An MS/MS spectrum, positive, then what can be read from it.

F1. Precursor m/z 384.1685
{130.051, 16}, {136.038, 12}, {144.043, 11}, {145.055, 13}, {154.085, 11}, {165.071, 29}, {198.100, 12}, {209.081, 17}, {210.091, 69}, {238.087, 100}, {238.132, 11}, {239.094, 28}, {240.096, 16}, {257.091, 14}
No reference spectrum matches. No formula scored well. RT 7.4 min.
